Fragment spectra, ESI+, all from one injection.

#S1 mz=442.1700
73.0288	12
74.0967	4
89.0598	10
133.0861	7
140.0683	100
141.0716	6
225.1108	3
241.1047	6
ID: Fragments with one fitting formula: 89.0598 C4H9O2+, 73.0288 C3H5O2+. No formula scored well. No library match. Elutes at 32 s.

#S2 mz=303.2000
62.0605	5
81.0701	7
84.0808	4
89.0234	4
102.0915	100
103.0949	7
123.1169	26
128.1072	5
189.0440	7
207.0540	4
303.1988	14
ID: Ion C15H28NO5+, likely [M+H]+ of C15H27NO5; structure open. What was isolated is the M+1 isotope of that ion. Confidence 0.77. Elutes at 52 s.

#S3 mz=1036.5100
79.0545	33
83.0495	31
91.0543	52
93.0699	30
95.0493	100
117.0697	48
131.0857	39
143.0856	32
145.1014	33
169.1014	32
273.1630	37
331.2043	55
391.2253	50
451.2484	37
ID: Fragments with one fitting formula: 169.1014 C13H13+, 145.1014 C11H13+, 143.0856 C11H11+, 131.0857 C10H11+, 117.0697 C9H9+, 93.0699 C7H9+, 91.0543 C7H7+, 79.0545 C6H7+. Often a marker: 91.0543 (benzyl or tropylium); isomers are possible. No formula scored well. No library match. Elutes at 227 s.

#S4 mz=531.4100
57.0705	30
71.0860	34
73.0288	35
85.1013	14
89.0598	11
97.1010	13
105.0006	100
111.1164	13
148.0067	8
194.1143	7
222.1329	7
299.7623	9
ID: Likely CCCCCCCCCCCCOC(=O)CCSCCC(=O)OCCCCCCC(O)CCCCC or a close isomer (C30H58O5S, [M+H]+). Likely class: Carboxylic acids and derivatives. Confidence 0.84. Elutes at 371 s.
Assigned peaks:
111.1164 C8H15+
105.0006 C3H5O2S+
97.1010 C7H13+
85.1013 C6H13+
73.0288 C3H5O2+
71.0860 C5H11+
57.0705 C4H9+
Chance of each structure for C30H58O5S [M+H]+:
Didodecyl 3,3'-sulphinylbispropionate, CCCCCCCCCCCCOC(=O)CC[S+]([O-])CCC(=O)OCCCCCCCCCCCC 30%
CCCCCCCCCCCCOC(=O)CCSCCC(=O)OCCCCCCC(O)CCCCC 5%
CCCCCCCCCCCCOC(=O)CCSCC(O)C(=O)OCCCCCCCCCCCC 4%
CC(C)CCCCCCCCCOC(=O)CC[S+]([O-])CCC(=O)OCCCCCCCCCC(C)C (in silico) 3%
CCCCCCCCCCCCOC(=O)CCSCCC(=O)OCCCCCCCCCCCCO (in silico) 3%
something else 55%

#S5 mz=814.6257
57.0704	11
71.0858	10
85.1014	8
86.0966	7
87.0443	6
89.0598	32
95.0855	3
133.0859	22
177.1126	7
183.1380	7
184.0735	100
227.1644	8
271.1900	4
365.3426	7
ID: Fragments with one fitting formula: 89.0598 C4H9O2+, 87.0443 C4H7O2+, 86.0966 C5H12N+, 85.1014 C6H13+, 71.0858 C5H11+, 57.0704 C4H9+. Often a marker: 89.0598 (polyethylene glycol unit); isomers are possible. No formula scored well. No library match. Elutes at 323 s.

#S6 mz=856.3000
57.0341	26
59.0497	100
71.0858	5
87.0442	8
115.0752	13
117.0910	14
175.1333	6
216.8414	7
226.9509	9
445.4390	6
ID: Fragments with one fitting formula: 87.0442 C4H7O2+, 71.0858 C5H11+, 59.0497 C3H7O+, 57.0341 C3H5O+. No formula scored well. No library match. Elutes at 426 s.

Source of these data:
Organism: Homo sapiens
MS platform: Q Exactive
This injection: extract: ethanol-water (9:1); time: day 4; method: C18 reverse phase, positive ESI, Q Exactive
Tags: SEED, untargeted metabolomics, fecal
